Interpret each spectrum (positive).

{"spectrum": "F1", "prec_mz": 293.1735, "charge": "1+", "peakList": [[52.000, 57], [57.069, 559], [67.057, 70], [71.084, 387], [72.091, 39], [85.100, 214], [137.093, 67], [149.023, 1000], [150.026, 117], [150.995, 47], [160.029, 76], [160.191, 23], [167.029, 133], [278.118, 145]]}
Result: Composition C17H25O4+; not identified further. This scan alone may not settle the call. Eluted at 1002 s.

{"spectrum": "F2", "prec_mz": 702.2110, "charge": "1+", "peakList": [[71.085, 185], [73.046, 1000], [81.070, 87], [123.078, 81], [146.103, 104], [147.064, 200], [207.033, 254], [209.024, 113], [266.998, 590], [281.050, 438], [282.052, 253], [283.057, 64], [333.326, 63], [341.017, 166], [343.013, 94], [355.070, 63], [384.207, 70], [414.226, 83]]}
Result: Likely siloxane background ion. Eluted at 1006 s.

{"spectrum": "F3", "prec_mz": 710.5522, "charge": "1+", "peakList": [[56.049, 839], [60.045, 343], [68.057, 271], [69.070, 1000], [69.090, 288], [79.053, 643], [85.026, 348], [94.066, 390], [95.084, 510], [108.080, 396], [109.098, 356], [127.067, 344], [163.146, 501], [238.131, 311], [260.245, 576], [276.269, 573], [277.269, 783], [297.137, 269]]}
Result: Tentative composition C41H76NO8+. This scan alone may not settle the call. Some main peaks are unassigned, so the spectrum may be mixed. Eluted at 1007 s.

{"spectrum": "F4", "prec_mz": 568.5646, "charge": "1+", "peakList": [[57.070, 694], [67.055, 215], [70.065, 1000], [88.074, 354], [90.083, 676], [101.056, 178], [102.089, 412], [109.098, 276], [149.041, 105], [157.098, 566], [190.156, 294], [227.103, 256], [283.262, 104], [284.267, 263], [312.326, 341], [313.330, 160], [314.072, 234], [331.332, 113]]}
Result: Tentative composition C36H74NO3+. Some main peaks are unassigned, so the spectrum may be mixed. Eluted at 1001 s.

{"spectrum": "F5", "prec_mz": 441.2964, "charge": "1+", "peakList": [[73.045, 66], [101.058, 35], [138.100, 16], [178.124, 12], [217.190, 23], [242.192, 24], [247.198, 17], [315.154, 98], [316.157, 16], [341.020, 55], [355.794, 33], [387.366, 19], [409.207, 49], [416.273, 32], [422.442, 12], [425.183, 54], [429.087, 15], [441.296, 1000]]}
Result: Tentative composition C26H42NaO4+. This scan alone may not settle the call. Eluted at 1003 s.

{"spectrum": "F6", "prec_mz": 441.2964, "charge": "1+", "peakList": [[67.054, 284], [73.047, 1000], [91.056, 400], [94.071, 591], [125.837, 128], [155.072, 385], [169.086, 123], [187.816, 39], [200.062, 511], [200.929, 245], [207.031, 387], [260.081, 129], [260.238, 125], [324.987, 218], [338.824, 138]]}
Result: Tentative composition C26H42NaO4+. This scan alone may not settle the call. Some main peaks are unassigned, so the spectrum may be mixed. Eluted at 1004 s.

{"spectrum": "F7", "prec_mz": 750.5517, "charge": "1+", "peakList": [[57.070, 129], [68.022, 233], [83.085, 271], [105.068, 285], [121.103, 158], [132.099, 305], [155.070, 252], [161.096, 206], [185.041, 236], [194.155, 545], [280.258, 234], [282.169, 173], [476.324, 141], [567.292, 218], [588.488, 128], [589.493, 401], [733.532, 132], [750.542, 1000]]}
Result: Fragments with one fitting formula: 83.085 C6H11+, 57.070 C4H9+. Eluted at 1008 s.

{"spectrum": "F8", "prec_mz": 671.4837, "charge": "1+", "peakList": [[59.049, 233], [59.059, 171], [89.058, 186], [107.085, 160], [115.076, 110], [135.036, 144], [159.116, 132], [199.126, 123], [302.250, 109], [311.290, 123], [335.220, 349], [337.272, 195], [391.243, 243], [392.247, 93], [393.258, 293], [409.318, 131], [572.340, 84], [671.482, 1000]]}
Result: Fragments with one fitting formula: 159.116 C12H15+, 115.076 C6H11O2+, 107.085 C8H11+, 59.059 C2H7N2+, 59.049 C3H7O+. Eluted at 1002 s.

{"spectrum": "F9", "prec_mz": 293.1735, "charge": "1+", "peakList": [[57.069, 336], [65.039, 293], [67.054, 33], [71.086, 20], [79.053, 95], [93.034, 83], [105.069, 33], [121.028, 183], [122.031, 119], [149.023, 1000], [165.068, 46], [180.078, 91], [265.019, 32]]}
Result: Tentatively 2-nonoxycarbonylbenzoic acid, CCCCCCCCCOC(=O)c1ccccc1C(=O)O or a related isomer (C17H24O4, [M+H]+). Likely class: Benzene and substituted derivatives. Eluted at 1008 s.
Structure candidates for C17H24O4 [M+H]+, most likely first: monoisononyl phthalate, CC(C)CCCCCCOC(=O)c1ccccc1C(=O)O, p=0.12; 2-nonoxycarbonylbenzoic acid, CCCCCCCCCOC(=O)c1ccccc1C(=O)O, p=0.08; none of these, p=0.80
Assigned peaks: 57.069: C4H9+; 65.039: C5H5+; 79.053: C6H7+; 93.034: C6H5O+; 121.028: C7H5O2+; 149.023: C8H5O3+

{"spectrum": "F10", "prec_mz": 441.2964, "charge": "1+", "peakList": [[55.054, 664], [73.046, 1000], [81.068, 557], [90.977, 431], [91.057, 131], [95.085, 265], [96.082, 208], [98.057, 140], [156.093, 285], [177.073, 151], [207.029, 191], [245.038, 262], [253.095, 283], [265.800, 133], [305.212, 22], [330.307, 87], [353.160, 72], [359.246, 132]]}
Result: Tentative composition C26H42NaO4+. This scan alone may not settle the call. Some main peaks are unassigned, so the spectrum may be mixed. Eluted at 1007 s.

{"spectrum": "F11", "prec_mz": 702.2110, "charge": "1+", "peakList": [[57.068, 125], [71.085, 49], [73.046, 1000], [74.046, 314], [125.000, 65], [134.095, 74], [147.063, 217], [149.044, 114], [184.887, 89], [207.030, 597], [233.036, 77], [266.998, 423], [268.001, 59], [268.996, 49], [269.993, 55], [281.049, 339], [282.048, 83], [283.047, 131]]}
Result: Likely siloxane background ion. Eluted at 1002 s.

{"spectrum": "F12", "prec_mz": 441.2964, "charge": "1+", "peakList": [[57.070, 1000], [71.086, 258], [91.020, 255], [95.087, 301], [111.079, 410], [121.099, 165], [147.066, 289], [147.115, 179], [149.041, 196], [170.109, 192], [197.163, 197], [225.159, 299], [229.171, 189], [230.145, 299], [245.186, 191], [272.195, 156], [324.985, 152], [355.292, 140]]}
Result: Tentative composition C26H42NaO4+. Eluted at 1004 s.

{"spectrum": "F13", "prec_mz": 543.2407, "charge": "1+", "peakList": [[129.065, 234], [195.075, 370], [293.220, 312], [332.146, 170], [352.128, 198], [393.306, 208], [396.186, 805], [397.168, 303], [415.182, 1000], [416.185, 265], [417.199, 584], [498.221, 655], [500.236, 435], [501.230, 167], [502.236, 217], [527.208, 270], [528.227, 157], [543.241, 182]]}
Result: Neutral losses: C2H2O to 501.230, HNCO to 500.236, CH3NO to 498.221. Fragments with one fitting formula: 129.065 C5H9N2O2+. Eluted at 1004 s.

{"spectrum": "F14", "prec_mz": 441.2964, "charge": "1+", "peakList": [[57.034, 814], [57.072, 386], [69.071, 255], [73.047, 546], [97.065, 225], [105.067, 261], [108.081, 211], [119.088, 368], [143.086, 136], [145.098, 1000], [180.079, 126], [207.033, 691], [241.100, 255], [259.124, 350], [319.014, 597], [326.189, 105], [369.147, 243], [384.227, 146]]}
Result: Tentative composition C26H42NaO4+. This scan alone may not settle the call. Some main peaks are unassigned, so the spectrum may be mixed. Eluted at 1003 s.

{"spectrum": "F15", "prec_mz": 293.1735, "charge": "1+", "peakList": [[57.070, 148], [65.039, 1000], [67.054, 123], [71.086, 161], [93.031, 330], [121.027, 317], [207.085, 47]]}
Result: C17H25O4+; most likely C17H24O4 as [M+H]+. No structure assigned. Likely class: Benzene and substituted derivatives. Eluted at 1002 s.
Structure candidates for C17H24O4 [M+H]+, most likely first: monoisononyl phthalate, CC(C)CCCCCCOC(=O)c1ccccc1C(=O)O, p=0.14; 1-O-butyl 2-O-pentyl benzene-1,2-dicarboxylate, CCCCCOC(=O)c1ccccc1C(=O)OCCCC, p=0.07; 2-nonoxycarbonylbenzoic acid, CCCCCCCCCOC(=O)c1ccccc1C(=O)O, p=0.04; none of these, p=0.75
Assigned peaks: 57.070: C4H9+; 65.039: C5H5+; 67.054: C5H7+; 71.086: C5H11+

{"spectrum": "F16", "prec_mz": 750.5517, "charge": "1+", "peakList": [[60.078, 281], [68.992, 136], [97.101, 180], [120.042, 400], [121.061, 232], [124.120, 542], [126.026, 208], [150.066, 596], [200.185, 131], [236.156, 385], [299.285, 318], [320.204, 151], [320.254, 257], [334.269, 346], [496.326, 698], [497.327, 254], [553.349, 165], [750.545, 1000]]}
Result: Fragments with one fitting formula: 97.101 C7H13+. Eluted at 1005 s.

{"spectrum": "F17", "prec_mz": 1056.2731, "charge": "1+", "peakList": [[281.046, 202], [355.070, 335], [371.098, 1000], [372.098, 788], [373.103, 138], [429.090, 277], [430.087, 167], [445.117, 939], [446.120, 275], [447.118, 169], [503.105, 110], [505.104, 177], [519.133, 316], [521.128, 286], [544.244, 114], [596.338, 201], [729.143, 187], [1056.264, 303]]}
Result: Likely siloxane background ion. This scan alone may not settle the call. Eluted at 1004 s.

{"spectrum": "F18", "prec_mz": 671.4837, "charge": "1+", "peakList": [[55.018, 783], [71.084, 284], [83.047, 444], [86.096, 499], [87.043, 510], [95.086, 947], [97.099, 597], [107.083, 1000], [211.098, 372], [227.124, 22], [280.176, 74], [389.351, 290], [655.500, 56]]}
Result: Fragments with one fitting formula: 95.086 C7H11+, 86.096 C5H12N+, 55.018 C3H3O+. Commonly read as 86.096 (leucine or isoleucine immonium), though other structures fit. Eluted at 1002 s.

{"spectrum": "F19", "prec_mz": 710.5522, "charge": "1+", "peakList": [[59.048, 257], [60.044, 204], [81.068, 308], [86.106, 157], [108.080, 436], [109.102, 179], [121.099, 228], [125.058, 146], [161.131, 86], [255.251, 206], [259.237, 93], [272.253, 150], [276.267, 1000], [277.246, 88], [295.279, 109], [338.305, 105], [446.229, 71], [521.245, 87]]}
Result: Probably HexCer 35:3;O2, C41H75NO8, as [M+H]+. Eluted at 1006 s.
Assigned peaks: 59.048: C3H7O+; 60.044: C2H6NO+; 108.080: C7H10N+; 109.102: C8H13+; 276.267: C19H34N+; 338.305: C21H40NO2+

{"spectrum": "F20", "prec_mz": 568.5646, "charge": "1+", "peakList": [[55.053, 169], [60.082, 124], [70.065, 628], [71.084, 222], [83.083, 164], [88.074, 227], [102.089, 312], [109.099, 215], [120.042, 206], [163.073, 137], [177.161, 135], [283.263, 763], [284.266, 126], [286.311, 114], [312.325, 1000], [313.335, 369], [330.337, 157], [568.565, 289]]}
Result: Tentative composition C36H74NO3+. Eluted at 1001 s.
Assigned peaks: 55.053: C4H7+; 70.065: C4H8N+; 283.263: C18H35O2+; 286.311: C18H40NO+; 312.325: C20H42NO+; 330.337: C20H44NO2+; 568.565: C36H74NO3+ (precursor)

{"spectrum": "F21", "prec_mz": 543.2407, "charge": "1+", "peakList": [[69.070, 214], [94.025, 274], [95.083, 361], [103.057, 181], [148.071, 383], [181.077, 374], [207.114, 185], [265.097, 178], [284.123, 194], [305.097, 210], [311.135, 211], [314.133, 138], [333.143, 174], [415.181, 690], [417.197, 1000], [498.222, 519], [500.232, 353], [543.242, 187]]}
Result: Neutral losses: CH3NO to 498.222. Fragments with one fitting formula: 69.070 C5H9+. Eluted at 1006 s.

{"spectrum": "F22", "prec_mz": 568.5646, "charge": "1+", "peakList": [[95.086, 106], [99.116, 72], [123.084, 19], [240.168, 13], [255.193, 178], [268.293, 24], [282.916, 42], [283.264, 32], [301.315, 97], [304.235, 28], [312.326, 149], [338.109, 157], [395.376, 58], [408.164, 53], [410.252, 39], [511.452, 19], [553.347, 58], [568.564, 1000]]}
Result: Tentative composition C36H74NO3+. This scan alone may not settle the call. Eluted at 1001 s.

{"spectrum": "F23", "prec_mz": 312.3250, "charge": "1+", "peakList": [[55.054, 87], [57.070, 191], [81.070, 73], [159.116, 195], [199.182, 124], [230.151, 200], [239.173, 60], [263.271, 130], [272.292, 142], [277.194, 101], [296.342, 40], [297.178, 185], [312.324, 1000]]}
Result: Tentative composition C20H42NO+. May be an in-source fragment. Eluted at 1005 s.

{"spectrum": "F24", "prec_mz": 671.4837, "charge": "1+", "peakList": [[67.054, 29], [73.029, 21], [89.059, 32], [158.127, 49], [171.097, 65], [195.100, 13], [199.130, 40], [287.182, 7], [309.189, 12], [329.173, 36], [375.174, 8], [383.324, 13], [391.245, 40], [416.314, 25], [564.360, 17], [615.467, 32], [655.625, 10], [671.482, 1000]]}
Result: Fragments with one fitting formula: 89.059 C4H9O2+, 73.029 C3H5O2+, 67.054 C5H7+. Commonly read as 89.059 (polyethylene glycol unit), though other structures fit. Eluted at 1002 s.

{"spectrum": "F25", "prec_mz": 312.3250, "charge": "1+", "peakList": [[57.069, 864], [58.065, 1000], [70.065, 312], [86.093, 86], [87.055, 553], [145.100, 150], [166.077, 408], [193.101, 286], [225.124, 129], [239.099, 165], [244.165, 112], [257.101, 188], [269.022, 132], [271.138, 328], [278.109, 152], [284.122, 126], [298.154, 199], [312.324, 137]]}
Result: Tentative composition C20H42NO+. May be an in-source fragment. Eluted at 1005 s.

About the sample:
Organisms in the study include: Tolypocladium inflatum, Tolypocladium geodes, Tolypocladium cylindrosporum, Tolypocladium tundrense
MS platform: 6545 Q-TOF LC/MS
Preparation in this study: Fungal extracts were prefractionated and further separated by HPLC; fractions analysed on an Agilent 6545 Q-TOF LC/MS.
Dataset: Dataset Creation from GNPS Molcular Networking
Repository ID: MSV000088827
